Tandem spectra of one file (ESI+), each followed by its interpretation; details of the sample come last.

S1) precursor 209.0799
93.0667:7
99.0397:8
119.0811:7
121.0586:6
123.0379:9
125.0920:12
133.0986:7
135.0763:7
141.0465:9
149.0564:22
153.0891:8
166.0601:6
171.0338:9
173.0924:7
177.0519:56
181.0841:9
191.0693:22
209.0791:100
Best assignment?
Best ion formula, uncertain: C11H13O4+. RT 2.8 min.

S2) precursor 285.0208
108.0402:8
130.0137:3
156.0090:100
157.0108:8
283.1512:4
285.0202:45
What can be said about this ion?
[M+H]+ of C10H9ClN4O2S, probably Sulfachloropyridazine, Nc1ccc(S(=O)(=O)Nc2ccc(Cl)nn2)cc1. RT 2.6 min.
Ranked candidates for C10H9ClN4O2S [M+H]+: Sulfachloropyridazine, Nc1ccc(S(=O)(=O)Nc2ccc(Cl)nn2)cc1 90% | Sulfaclozine, Nc1ccc(S(=O)(=O)Nc2cncc(Cl)n2)cc1 4% | none of these 6%

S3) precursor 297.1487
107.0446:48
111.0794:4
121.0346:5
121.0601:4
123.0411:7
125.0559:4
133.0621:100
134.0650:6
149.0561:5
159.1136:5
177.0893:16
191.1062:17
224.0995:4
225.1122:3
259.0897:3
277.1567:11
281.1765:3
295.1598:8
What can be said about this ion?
Best ion formula, uncertain: C19H21O3+. A better scan would help confirm this. Some main peaks are unassigned, so the spectrum may be mixed. RT 2.8 min.

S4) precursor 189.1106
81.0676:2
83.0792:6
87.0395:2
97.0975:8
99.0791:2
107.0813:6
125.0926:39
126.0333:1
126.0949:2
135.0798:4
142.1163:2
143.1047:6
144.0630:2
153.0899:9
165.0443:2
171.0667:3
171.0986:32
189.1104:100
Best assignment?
Ion formula C9H17O4+; adduct and structure open. A better scan would help confirm this. RT 2.8 min.

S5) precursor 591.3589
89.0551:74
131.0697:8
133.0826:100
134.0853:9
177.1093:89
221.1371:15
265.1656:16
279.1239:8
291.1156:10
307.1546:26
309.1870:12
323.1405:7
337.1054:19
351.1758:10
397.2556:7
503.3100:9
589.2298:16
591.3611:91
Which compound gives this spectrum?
Ion formula C26H55O14+; adduct and structure open. A better scan would help confirm this. Some main peaks are unassigned, so the spectrum may be mixed. RT 2.6 min.

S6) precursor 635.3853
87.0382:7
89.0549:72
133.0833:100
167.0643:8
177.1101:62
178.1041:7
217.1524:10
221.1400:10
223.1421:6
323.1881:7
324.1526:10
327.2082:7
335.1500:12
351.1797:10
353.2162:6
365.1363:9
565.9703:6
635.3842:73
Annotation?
Best ion formula, uncertain: C28H59O15+. A better scan would help confirm this. Some main peaks are unassigned, so the spectrum may be mixed. RT 2.7 min.

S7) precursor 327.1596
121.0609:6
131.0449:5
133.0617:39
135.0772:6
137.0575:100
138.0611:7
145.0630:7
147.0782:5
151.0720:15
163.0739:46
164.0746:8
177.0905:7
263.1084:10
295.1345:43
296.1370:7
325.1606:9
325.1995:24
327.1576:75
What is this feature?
Ion formula C20H23O4+; adduct and structure open. A better scan would help confirm this. RT 2.7 min.
Ranked candidates for C20H26O6 [M+H-2H2O]+: Secoisolariciresinol, COc1cc(CC(CO)C(CO)Cc2ccc(O)c(OC)c2)ccc1O 24% | none of these 76%
Assigned peaks: 137.0575: C8H9O2+ | 145.0630: C10H9O+ | 147.0782: C10H11O+ | 163.0739: C10H11O2+ | 177.0905: C11H13O2+ | 295.1345: C19H19O3+ loss of CH4O | 327.1576: C20H23O4+ (precursor)

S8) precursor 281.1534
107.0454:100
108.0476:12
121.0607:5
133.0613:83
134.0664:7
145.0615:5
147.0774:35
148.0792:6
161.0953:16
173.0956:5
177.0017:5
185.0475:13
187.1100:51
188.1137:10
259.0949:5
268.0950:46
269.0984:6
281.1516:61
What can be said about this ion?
Best ion formula, uncertain: C19H21O2+. This ion alone may not settle the call. Some main peaks are unassigned, so the spectrum may be mixed. RT 2.8 min.

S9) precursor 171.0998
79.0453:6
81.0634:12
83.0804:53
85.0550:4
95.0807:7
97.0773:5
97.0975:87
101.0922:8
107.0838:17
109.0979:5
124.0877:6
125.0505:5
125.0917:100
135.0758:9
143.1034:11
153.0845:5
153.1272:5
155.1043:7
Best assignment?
Ion formula C9H15O3+; adduct and structure open. A better scan would help confirm this. Some main peaks are unassigned, so the spectrum may be mixed. RT 2.8 min.

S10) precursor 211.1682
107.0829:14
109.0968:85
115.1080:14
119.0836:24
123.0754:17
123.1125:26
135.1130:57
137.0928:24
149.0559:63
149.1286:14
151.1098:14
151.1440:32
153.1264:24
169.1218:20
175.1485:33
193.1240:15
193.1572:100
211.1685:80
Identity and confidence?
Likely formula C13H22O2 ([M+H]+, ion C13H23O2+). Some main peaks are unassigned, so the spectrum may be mixed. RT 2.8 min.

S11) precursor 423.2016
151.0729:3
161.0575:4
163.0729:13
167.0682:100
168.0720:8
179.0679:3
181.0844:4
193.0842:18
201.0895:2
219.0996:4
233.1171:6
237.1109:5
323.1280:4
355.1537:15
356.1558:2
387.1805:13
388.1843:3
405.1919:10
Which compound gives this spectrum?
Tentatively 5,5'-Dimethoxysecoisolariciresinol, COc1cc(CC(CO)C(CO)Cc2cc(OC)c(O)c(OC)c2)cc(OC)c1O (C22H30O8, [M+H]+). Class: Dibenzylbutane lignans. RT 2.7 min.
Ranked candidates for C22H30O8 [M+H]+: 5,5'-Dimethoxysecoisolariciresinol, COc1cc(CC(CO)C(CO)Cc2cc(OC)c(O)c(OC)c2)cc(OC)c1O 58% | none of these 42%
Assigned peaks: 161.0575: C10H9O2+ | 163.0729: C10H11O2+ | 167.0682: C9H11O3+ | 181.0844: C10H13O3+ | 193.0842: C11H13O3+ | 219.0996: C13H15O3+ | 233.1171: C14H17O3+ | 237.1109: C13H17O4+ | 355.1537: C21H23O5+ loss of CH8O3 | 387.1805: C22H27O6+ loss of 2 H2O | 405.1919: C22H29O7+ loss of H2O

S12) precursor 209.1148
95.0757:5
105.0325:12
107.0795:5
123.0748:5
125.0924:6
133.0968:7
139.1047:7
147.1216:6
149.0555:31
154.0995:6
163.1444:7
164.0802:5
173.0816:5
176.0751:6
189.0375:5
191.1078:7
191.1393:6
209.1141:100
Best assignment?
Best ion formula, uncertain: C12H17O3+. The call may need more than this one scan. RT 2.6 min.

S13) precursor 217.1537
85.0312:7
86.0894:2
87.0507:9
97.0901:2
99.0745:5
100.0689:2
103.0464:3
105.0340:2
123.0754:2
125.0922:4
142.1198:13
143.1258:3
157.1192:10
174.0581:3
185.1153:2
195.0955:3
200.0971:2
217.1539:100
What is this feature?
Likely formula C10H20N2O3 ([M+H]+, ion C10H21N2O3+). RT 2.7 min.

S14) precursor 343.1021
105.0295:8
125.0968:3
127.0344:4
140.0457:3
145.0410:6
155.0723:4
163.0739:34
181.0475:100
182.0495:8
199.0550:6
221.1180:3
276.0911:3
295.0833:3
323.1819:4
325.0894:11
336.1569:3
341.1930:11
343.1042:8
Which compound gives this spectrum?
Ion formula C15H19O9+; adduct and structure open. A better scan would help confirm this. RT 2.6 min.
Ranked candidates for C15H20O10 [M+H-H2O]+: COc1cc(C(=O)OCC2OC(O)C(O)C(O)C2O)cc(OC)c1O 27% | Benzoic acid + 1O, 2MeO, O-Hex, COc1cc(C(=O)OC2OC(CO)C(O)C(O)C2O)cc(OC)c1O 6% | none of these 67%
Assigned peaks: 163.0739: C10H11O2+ | 181.0475: C9H9O4+ | 325.0894: C15H17O8+ loss of H2O | 343.1042: C15H19O9+ (precursor)

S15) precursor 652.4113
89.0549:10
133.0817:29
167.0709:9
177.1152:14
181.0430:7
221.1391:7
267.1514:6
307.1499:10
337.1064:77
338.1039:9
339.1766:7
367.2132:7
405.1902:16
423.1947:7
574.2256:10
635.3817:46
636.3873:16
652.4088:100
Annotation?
Best ion formula, uncertain: C28H62NO15+. A better scan would help confirm this. RT 2.7 min.

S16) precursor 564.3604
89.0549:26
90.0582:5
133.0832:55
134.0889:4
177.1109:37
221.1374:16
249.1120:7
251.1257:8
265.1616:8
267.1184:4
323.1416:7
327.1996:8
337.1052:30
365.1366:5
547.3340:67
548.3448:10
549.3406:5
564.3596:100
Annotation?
[M+NH4]+ of C24H50O13, probably dodecaethylene glycol, OCCOCCOCCOCCOCCOCCOCCOCCOCCOCCOCCOCCO. RT 2.6 min.
Ranked candidates for C24H50O13 [M+NH4]+: dodecaethylene glycol, OCCOCCOCCOCCOCCOCCOCCOCCOCCOCCOCCOCCO 71% | none of these 29%
Assigned peaks: 177.1109: C8H17O4+ (piece *CCOCCOCCOCCO) | 221.1374: C10H21O5+ (piece *CCOCCOCCOCCOCCO) | 249.1120: C14H17O4+ | 251.1257: C14H19O4+ | 265.1616: C12H25O6+ (piece *CCOCCOCCOCCOCCOCCO) | 327.1996: C14H31O8+ (piece *OCCOCCOCCOCCOCCOCCOCCO) | 547.3340: C24H51O13+ loss of NH3 | 564.3596: C24H54NO13+ (precursor)

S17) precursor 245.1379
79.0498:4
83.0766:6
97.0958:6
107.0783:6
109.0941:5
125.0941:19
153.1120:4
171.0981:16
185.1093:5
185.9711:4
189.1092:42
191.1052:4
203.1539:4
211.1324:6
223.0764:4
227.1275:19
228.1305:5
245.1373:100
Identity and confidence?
Best ion formula, uncertain: C12H21O5+. A better scan would help confirm this. RT 2.7 min.

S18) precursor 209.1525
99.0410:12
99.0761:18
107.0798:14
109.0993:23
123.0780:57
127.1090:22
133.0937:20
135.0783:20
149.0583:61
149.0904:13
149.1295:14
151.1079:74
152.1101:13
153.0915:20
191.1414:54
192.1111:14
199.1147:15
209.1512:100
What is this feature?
Best ion formula, uncertain: C13H21O2+. Some main peaks are unassigned, so the spectrum may be mixed. RT 2.7 min.

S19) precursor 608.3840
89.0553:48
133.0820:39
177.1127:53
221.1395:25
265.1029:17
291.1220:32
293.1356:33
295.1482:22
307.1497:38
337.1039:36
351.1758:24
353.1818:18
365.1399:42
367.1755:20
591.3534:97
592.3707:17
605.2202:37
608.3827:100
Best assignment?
Ion formula C26H58NO14+; adduct and structure open. A better scan would help confirm this. RT 2.7 min.

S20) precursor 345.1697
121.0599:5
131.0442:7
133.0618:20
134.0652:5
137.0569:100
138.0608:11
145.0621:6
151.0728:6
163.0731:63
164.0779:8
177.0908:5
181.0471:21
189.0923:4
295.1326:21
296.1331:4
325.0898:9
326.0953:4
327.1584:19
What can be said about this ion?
Ion formula C20H25O5+; adduct and structure open. A better scan would help confirm this. Some main peaks are unassigned, so the spectrum may be mixed. RT 2.7 min.

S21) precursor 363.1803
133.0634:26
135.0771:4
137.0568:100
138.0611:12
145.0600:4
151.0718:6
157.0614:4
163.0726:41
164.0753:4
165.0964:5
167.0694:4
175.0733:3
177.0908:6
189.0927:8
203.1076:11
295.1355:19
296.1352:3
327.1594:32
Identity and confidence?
Ion formula C20H27O6+; adduct and structure open. A better scan would help confirm this. Some main peaks are unassigned, so the spectrum may be mixed. RT 2.7 min.

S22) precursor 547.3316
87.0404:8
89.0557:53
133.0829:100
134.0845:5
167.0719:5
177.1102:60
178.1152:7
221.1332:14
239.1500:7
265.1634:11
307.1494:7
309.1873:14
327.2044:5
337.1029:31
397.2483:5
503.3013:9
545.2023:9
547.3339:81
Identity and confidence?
Best ion formula, uncertain: C24H51O13+. A better scan would help confirm this. Some main peaks are unassigned, so the spectrum may be mixed. RT 2.6 min.

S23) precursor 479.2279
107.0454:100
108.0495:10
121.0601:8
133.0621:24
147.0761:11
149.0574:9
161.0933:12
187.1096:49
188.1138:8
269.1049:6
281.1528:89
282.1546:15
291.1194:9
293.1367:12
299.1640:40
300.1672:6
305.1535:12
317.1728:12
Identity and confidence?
Likely formula C25H34O9 ([M+H]+, ion C25H35O9+). A better scan would help confirm this. RT 2.8 min.
Ranked candidates for C25H34O9 [M+H]+: OCC1OC(OC(CCc2ccc(O)cc2)CC(O)CCc2ccc(O)cc2)C(O)C(O)C1O 20% | none of these 80%
Assigned peaks: 149.0574: C9H9O2+ | 187.1096: C13H15O+ | 281.1528: C19H21O2+ | 291.1194: C16H19O5+ | 293.1367: C16H21O5+ | 299.1640: C19H23O3+ | 317.1728: C19H25O4+

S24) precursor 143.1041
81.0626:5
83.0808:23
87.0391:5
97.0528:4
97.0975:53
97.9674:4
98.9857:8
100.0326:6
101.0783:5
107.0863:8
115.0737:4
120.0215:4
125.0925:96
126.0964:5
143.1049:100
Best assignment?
Precursor loses H2O to 125.0925, CH2O2 to 97.0975. RT 2.6 min.

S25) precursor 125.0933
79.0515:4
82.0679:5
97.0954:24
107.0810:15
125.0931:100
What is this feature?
Best ion formula, uncertain: C6H14NaO+. RT 2.6 min.

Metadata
Sample origin: Homo sapiens
Instrument: maXis
Clinical group: healthy
Material: skin
Data set: DrugMetabolism
